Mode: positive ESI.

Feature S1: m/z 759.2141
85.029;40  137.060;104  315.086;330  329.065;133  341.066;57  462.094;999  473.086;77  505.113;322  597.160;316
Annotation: Mass differences fit C6H10O5 to 597.160. Ranked ion formulas (unconfirmed): C36H39O18+ 0.89. If right, neutral C36H38O18, [M+H]+. Assuming C36H39O18+: assigned ions: 597.160 C30H29O13+, 505.113 C27H21O10+, 473.086 C26H17O9+, 341.066 C18H13O7+, 329.065 C17H13O7+, 315.086 C17H15O6+, 137.060 C8H9O2+, 85.029 C4H5O2+. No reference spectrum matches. Elutes at 5.2 min.

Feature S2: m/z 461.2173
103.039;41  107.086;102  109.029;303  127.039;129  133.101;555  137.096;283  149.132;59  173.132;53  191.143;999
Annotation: Tentative composition C25H33O8+. Elutes at 5.2 min.
Peak formulas, by exact mass: 103.039 C4H7O3+ | 107.086 C8H11+ | 109.029 C6H5O2+ | 133.101 C10H13+ | 137.096 C9H13O+ | 149.132 C11H17+ | 173.132 C13H17+ | 191.143 C13H19O+

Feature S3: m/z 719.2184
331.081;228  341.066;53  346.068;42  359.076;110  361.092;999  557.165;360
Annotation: Ion C34H39O17+, likely [M+H]+ of C34H38O17; structure open. Elutes at 5.3 min.
Peak formulas, by exact mass: 331.081 C17H15O7+ | 341.066 C18H13O7+ | 359.076 C18H15O8+ | 361.092 C18H17O8+ | 557.165 C28H29O12+ (loss of C6H10O5)

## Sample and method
Organism or sample type: Clusia rosea
Acquired on: Orbitrap Fusion
Study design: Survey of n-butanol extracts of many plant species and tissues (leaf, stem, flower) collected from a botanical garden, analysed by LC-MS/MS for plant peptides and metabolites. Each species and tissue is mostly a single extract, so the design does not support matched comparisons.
Material: leaf
Setting: botanical garden, adult live plants
Title: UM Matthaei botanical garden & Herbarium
